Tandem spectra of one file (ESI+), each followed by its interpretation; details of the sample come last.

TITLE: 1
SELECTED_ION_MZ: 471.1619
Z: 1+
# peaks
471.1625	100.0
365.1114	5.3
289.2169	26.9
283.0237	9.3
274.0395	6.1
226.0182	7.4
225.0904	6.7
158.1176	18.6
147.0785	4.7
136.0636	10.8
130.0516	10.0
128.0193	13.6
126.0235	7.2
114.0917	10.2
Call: Unassigned. RT 0.3 min.

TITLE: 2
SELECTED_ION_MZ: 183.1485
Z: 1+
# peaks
183.1491	39.4 C10H19N2O+ (precursor)
140.1069	5.8 C8H14NO+
137.0790	9.2
136.0756	12.1
124.9999	45.9
123.0444	5.2
115.0948	4.5
114.0916	100.0 C6H12NO+
112.0760	8.5 C6H10NO+
100.0759	5.6 C5H10NO+
98.0968	6.0 C6H12N+
96.0812	23.2 C6H10N+
86.0969	68.1 C5H12N+
84.0812	4.6 C5H10N+
Call: C10H19N2O+; most likely C10H18N2O as [M+H]+. No structure assigned. This scan alone may not settle the call. RT 0.3 min.

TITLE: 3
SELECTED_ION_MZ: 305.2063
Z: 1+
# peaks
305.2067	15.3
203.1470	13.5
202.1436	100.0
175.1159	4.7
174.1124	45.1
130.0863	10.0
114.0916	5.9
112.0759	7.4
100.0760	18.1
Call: Formula candidates: C14H29N2O5+ (81% of fragment height). Top candidate: [M+H]+ of C14H28N2O5. Assuming C14H29N2O5+: assigned ions: 202.1436 C10H20NO3+, 174.1124 C8H16NO3+, 130.0863 C6H12NO2+, 114.0916 C6H12NO+, 112.0759 C6H10NO+, 100.0760 C5H10NO+. RT 0.3 min.

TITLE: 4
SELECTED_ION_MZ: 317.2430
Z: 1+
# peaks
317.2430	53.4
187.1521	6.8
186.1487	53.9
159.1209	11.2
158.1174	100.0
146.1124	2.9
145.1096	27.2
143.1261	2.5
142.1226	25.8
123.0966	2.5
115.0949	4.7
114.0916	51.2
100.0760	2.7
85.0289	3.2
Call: Formula candidates: C16H33N2O4+ (76% of fragment height). RT 0.3 min.

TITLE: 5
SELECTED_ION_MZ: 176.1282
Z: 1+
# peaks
176.1280	100.0 C8H18NO3+ (precursor)
172.9522	9.2
159.0763	4.0
158.0924	2.3
154.9415	2.2
132.1019	10.6 C6H14NO2+
130.0975	2.5
130.0863	1.8 C6H12NO2+
116.0708	7.0 C5H10NO2+
114.0915	7.3 C6H12NO+
113.0712	2.8
102.0917	3.2 C5H12NO+
100.0760	5.3 C5H10NO+
84.0449	1.5 C4H6NO+
Call: C8H18NO3+; most likely C8H17NO3 as [M+H]+. No structure assigned. RT 0.3 min.
Possible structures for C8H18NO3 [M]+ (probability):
- 0.10 2-[4-(2-hydroxyethyl)morpholin-4-ium-4-yl]ethanol, OCC[N+]1(CCO)CCOCC1
- 0.90 something else

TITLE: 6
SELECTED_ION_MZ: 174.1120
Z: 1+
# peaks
174.1124	100.0 C8H16NO3+ (precursor)
165.0069	10.9
158.0923	6.7
130.0975	7.6
130.0863	4.6 C6H12NO2+
119.0017	10.1
116.0708	21.8 C5H10NO2+
114.0915	47.1 C6H12NO+
112.0759	5.0 C6H10NO+
102.0917	7.1 C5H12NO+
100.9913	9.4
100.0760	23.4 C5H10NO+
84.9602	12.5
84.0449	5.3 C4H6NO+
Call: C8H16NO3+; most likely C8H15NO3 as [M+H]+. No structure assigned. RT 0.4 min.

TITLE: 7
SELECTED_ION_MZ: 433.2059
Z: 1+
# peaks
433.2065	35.4 C20H33O10+ (precursor)
389.1803	8.2 C18H29O9+
217.1540	5.4
217.1068	15.6 C10H17O5+
173.0807	22.0 C8H13O4+
158.1175	2.6
156.0735	10.4
155.0701	100.0
136.0617	11.5
129.0546	5.0 C6H9O3+
127.0754	4.1 C7H11O2+
114.0916	6.4
111.0443	13.7 C6H7O2+
83.0497	6.2 C5H7O+
Call: Tentatively 1,4,7,14,17,20-hexaoxacyclohexacosane-8,13,21,26-tetrone, O=C1CCCCC(=O)OCCOCCOC(=O)CCCCC(=O)OCCOCCO1 (C20H32O10, [M+H]+). Likely class: Carboxylic acids and derivatives. RT 0.4 min.
Possible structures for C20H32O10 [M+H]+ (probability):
- 0.65 1,4,7,14,17,20-hexaoxacyclohexacosane-8,13,21,26-tetrone, O=C1CCCCC(=O)OCCOCCOC(=O)CCCCC(=O)OCCOCCO1
- 0.35 something else

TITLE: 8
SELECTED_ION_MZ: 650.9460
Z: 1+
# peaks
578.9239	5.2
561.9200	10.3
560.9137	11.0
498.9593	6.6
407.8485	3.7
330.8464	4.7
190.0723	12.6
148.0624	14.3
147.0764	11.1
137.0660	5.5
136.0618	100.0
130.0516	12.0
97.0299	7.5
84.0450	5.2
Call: Fragments with one fitting formula: 147.0764 C5H11N2O3+, 97.0299 C5H5O2+, 84.0450 C4H6NO+. RT 0.4 min.

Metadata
Organism or sample type: Homo sapiens
Instrument: Q Exactive
Preparation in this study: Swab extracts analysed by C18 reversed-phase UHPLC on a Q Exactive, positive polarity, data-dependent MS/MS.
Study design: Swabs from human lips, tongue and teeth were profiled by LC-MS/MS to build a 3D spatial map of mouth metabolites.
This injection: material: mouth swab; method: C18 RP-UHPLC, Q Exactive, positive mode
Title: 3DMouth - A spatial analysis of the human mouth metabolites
